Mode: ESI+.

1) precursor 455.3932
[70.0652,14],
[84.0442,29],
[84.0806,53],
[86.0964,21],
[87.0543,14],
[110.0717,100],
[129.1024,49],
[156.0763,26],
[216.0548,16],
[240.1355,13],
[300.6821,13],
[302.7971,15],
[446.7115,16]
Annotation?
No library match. No formula scored well. Fragments with one fitting formula: 156.0763 C6H10N3O2+, 129.1024 C6H13N2O+, 110.0717 C5H8N3+, 86.0964 C5H12N+, 84.0806 C5H10N+, 84.0442 C4H6NO+, 70.0652 C4H8N+. Commonly read as 110.0717 (histidine immonium), 86.0964 (leucine or isoleucine immonium), 84.0806 (lysine or pipecolate immonium), though other structures fit. The spectrum may be mixed. Retention time: 6.2 min. Energy setting: 32.

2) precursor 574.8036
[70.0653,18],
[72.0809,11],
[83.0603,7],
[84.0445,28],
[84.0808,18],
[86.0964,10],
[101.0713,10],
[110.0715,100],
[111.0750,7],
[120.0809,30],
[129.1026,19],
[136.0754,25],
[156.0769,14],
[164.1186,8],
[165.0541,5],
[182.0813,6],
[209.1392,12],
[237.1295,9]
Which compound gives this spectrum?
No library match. No formula scored well. Fragments with one fitting formula: 164.1186 C9H14N3+, 156.0769 C6H10N3O2+, 136.0754 C8H10NO+, 129.1026 C6H13N2O+, 120.0809 C8H10N+, 110.0715 C5H8N3+, 101.0713 C4H9N2O+, 86.0964 C5H12N+, 84.0808 C5H10N+, 84.0445 C4H6NO+, 83.0603 C4H7N2+, 72.0809 C4H10N+, 70.0653 C4H8N+. Commonly read as 136.0754 (tyrosine immonium), 120.0809 (phenylalanine immonium), 110.0715 (histidine immonium), though other structures fit. The spectrum may be mixed. Retention time: 6.2 min. Energy setting: 32.

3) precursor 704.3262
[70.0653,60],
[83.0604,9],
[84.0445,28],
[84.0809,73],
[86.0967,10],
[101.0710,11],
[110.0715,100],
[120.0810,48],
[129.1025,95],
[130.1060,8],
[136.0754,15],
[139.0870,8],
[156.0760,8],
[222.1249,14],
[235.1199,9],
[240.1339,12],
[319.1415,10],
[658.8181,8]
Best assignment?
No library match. No formula scored well. Fragments with one fitting formula: 139.0870 C7H11N2O+, 136.0754 C8H10NO+, 129.1025 C6H13N2O+, 120.0810 C8H10N+, 110.0715 C5H8N3+, 101.0710 C4H9N2O+, 86.0967 C5H12N+, 84.0809 C5H10N+, 84.0445 C4H6NO+, 83.0604 C4H7N2+, 70.0653 C4H8N+. Commonly read as 120.0810 (phenylalanine immonium), 110.0715 (histidine immonium), 84.0809 (lysine or pipecolate immonium), though other structures fit. The spectrum may be mixed. Retention time: 6.2 min. Energy setting: 32.

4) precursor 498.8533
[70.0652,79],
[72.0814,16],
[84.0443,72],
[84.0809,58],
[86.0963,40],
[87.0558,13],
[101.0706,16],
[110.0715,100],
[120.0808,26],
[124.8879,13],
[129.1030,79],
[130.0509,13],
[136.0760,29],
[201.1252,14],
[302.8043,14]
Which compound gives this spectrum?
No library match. No formula scored well. Fragments with one fitting formula: 136.0760 C8H10NO+, 120.0808 C8H10N+, 110.0715 C5H8N3+, 101.0706 C4H9N2O+, 87.0558 C3H7N2O+, 86.0963 C5H12N+, 84.0809 C5H10N+, 84.0443 C4H6NO+, 72.0814 C4H10N+, 70.0652 C4H8N+. Commonly read as 136.0760 (tyrosine immonium), 120.0808 (phenylalanine immonium), 110.0715 (histidine immonium), though other structures fit. The spectrum may be mixed. Retention time: 6.2 min. Energy setting: 32.

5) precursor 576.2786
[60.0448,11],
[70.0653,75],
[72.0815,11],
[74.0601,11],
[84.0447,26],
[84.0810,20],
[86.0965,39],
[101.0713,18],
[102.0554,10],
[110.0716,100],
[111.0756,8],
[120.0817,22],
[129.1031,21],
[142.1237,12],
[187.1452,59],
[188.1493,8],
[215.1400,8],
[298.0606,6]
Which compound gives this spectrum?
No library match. No formula scored well. Fragments with one fitting formula: 110.0716 C5H8N3+, 102.0554 C4H8NO2+, 101.0713 C4H9N2O+, 86.0965 C5H12N+, 84.0810 C5H10N+, 84.0447 C4H6NO+, 74.0601 C3H8NO+, 70.0653 C4H8N+, 60.0448 C2H6NO+. Commonly read as 110.0716 (histidine immonium), 86.0965 (leucine or isoleucine immonium), 84.0810 (lysine or pipecolate immonium), though other structures fit. Retention time: 6.1 min. Energy setting: 32.

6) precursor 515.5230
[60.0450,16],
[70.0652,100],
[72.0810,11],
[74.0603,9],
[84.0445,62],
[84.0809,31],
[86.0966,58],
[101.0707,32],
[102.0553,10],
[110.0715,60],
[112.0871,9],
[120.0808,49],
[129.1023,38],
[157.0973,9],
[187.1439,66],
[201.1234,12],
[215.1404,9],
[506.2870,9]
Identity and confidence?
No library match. No formula scored well. Fragments with one fitting formula: 157.0973 C7H13N2O2+, 129.1023 C6H13N2O+, 120.0808 C8H10N+, 112.0871 C5H10N3+, 110.0715 C5H8N3+, 102.0553 C4H8NO2+, 101.0707 C4H9N2O+, 86.0966 C5H12N+, 84.0809 C5H10N+, 84.0445 C4H6NO+, 74.0603 C3H8NO+, 72.0810 C4H10N+, 70.0652 C4H8N+, 60.0450 C2H6NO+. Commonly read as 120.0808 (phenylalanine immonium), 110.0715 (histidine immonium), 86.0966 (leucine or isoleucine immonium), though other structures fit. The spectrum may be mixed. Retention time: 6.1 min. Energy setting: 32.

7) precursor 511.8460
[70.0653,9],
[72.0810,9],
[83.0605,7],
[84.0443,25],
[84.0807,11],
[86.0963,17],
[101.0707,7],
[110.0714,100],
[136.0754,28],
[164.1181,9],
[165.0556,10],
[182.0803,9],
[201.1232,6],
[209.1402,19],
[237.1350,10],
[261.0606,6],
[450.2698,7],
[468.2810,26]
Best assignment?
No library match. No formula scored well. Fragments with one fitting formula: 164.1181 C9H14N3+, 136.0754 C8H10NO+, 110.0714 C5H8N3+, 101.0707 C4H9N2O+, 86.0963 C5H12N+, 84.0807 C5H10N+, 84.0443 C4H6NO+, 83.0605 C4H7N2+, 72.0810 C4H10N+, 70.0653 C4H8N+. Commonly read as 136.0754 (tyrosine immonium), 110.0714 (histidine immonium), 86.0963 (leucine or isoleucine immonium), though other structures fit. The spectrum may be mixed. Retention time: 6.2 min. Energy setting: 32.

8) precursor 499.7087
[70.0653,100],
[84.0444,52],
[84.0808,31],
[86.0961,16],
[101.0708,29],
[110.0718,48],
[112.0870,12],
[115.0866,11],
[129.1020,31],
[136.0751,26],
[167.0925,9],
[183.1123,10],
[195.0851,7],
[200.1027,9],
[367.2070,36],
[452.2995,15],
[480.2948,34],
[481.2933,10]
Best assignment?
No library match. No formula scored well. Fragments with one fitting formula: 167.0925 C7H11N4O+, 129.1020 C6H13N2O+, 115.0866 C5H11N2O+, 112.0870 C5H10N3+, 101.0708 C4H9N2O+, 86.0961 C5H12N+, 84.0808 C5H10N+, 84.0444 C4H6NO+, 70.0653 C4H8N+. Commonly read as 86.0961 (leucine or isoleucine immonium), 84.0808 (lysine or pipecolate immonium), 84.0444 (glutamate or glutamine fragment), though other structures fit. The spectrum may be mixed. Retention time: 6.1 min. Energy setting: 32.

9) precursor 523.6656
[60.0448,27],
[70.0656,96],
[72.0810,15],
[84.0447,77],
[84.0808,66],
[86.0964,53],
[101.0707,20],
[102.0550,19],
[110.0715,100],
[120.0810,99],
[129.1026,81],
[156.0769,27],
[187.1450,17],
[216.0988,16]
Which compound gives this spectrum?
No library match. No formula scored well. Fragments with one fitting formula: 156.0769 C6H10N3O2+, 129.1026 C6H13N2O+, 120.0810 C8H10N+, 110.0715 C5H8N3+, 102.0550 C4H8NO2+, 101.0707 C4H9N2O+, 86.0964 C5H12N+, 84.0808 C5H10N+, 84.0447 C4H6NO+, 72.0810 C4H10N+, 70.0656 C4H8N+, 60.0448 C2H6NO+. Commonly read as 120.0810 (phenylalanine immonium), 110.0715 (histidine immonium), 86.0964 (leucine or isoleucine immonium), though other structures fit. The spectrum may be mixed. Retention time: 6.2 min. Energy setting: 32.

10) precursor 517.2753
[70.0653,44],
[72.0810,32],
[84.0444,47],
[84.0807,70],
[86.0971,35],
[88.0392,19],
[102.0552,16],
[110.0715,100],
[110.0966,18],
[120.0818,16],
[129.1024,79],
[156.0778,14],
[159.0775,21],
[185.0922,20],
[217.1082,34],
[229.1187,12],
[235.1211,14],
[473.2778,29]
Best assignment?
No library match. No formula scored well. Fragments with one fitting formula: 129.1024 C6H13N2O+, 110.0966 C7H12N+, 110.0715 C5H8N3+, 102.0552 C4H8NO2+, 88.0392 C3H6NO2+, 84.0807 C5H10N+, 84.0444 C4H6NO+, 72.0810 C4H10N+, 70.0653 C4H8N+. Commonly read as 110.0715 (histidine immonium), 84.0807 (lysine or pipecolate immonium), 84.0444 (glutamate or glutamine fragment), though other structures fit. Retention time: 6.2 min. Energy setting: 32.

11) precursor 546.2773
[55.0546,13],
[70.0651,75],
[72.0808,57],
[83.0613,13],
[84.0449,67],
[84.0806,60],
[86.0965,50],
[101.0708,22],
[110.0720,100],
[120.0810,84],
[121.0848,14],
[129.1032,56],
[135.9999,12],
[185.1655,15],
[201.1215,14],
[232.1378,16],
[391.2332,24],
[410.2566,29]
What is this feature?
Tentative composition C23H40N5O10+. The call may need more than this one scan. Confidence 0.63. The spectrum may be mixed. Retention time: 6.2 min. Energy setting: 32.
Assigned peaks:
  55.0546 C4H7+
  70.0651 C4H8N+
  72.0808 C4H10N+
  83.0613 C4H7N2+
  84.0449 C4H6NO+
  84.0806 C5H10N+
  86.0965 C5H12N+
  101.0708 C4H9N2O+
  110.0720 C5H8N3+
  120.0810 C8H10N+
  129.1032 C6H13N2O+
  185.1655 C10H21N2O+

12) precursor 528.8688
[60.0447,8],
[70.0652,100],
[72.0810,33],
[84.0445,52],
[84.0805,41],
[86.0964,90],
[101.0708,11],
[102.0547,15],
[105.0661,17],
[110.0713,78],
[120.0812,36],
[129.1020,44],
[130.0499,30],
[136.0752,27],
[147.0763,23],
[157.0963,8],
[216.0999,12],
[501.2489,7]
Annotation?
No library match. No formula scored well. Fragments with one fitting formula: 147.0763 C5H11N2O3+, 130.0499 C5H8NO3+, 129.1020 C6H13N2O+, 120.0812 C8H10N+, 110.0713 C5H8N3+, 105.0661 C3H9N2O2+, 102.0547 C4H8NO2+, 101.0708 C4H9N2O+, 86.0964 C5H12N+, 84.0805 C5H10N+, 84.0445 C4H6NO+, 72.0810 C4H10N+, 70.0652 C4H8N+, 60.0447 C2H6NO+. Commonly read as 120.0812 (phenylalanine immonium), 110.0713 (histidine immonium), 86.0964 (leucine or isoleucine immonium), though other structures fit. The spectrum may be mixed. Retention time: 6.2 min. Energy setting: 32.

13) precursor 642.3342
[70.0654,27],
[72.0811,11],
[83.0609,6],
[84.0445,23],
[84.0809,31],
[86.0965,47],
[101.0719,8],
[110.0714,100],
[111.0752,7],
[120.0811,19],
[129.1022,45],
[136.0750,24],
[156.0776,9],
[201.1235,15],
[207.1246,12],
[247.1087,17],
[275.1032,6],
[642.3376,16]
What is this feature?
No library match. Formula candidates: C29H48N5O11+ (87% of fragment height). Fragments with one fitting formula: 129.1022 C6H13N2O+, 120.0811 C8H10N+, 110.0714 C5H8N3+, 86.0965 C5H12N+, 84.0809 C5H10N+, 84.0445 C4H6NO+, 83.0609 C4H7N2+, 72.0811 C4H10N+, 70.0654 C4H8N+. Commonly read as 120.0811 (phenylalanine immonium), 110.0714 (histidine immonium), 86.0965 (leucine or isoleucine immonium), though other structures fit. The spectrum may be mixed. Retention time: 6.2 min. Energy setting: 32.

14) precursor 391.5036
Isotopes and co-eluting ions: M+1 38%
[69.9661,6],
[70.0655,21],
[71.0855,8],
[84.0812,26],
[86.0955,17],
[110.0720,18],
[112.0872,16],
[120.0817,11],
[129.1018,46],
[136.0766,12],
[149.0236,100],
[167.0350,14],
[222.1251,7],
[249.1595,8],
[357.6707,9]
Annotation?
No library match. No formula scored well. Fragments with one fitting formula: 112.0872 C5H10N3+, 84.0812 C5H10N+, 71.0855 C5H11+, 70.0655 C4H8N+. Commonly read as 84.0812 (lysine or pipecolate immonium), 70.0655 (proline immonium), though other structures fit. Retention time: 6.1 min. Energy setting: 32.

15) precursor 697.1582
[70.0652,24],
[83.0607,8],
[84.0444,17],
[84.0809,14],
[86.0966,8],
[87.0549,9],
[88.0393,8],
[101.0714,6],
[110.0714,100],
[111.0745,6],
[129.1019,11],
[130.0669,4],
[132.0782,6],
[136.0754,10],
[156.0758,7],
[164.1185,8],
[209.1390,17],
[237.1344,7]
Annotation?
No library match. No formula scored well. Fragments with one fitting formula: 164.1185 C9H14N3+, 136.0754 C8H10NO+, 110.0714 C5H8N3+, 101.0714 C4H9N2O+, 88.0393 C3H6NO2+, 87.0549 C3H7N2O+, 86.0966 C5H12N+, 84.0809 C5H10N+, 84.0444 C4H6NO+, 83.0607 C4H7N2+, 70.0652 C4H8N+. Commonly read as 110.0714 (histidine immonium), 84.0444 (glutamate or glutamine fragment), 70.0652 (proline immonium), though other structures fit. The spectrum may be mixed. Retention time: 6.1 min. Energy setting: 32.

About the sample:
Sample origin: Homo sapiens
Acquired on: Thermo Q Exactive HF-X Orbitrap
Preparation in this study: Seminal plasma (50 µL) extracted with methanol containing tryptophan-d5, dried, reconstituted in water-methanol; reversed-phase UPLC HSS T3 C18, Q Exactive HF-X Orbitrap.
Run details: clinical group: normal semen quality; birth outcome: Not-live birth; material: seminal plasma; seminal quality: NSQ
Study: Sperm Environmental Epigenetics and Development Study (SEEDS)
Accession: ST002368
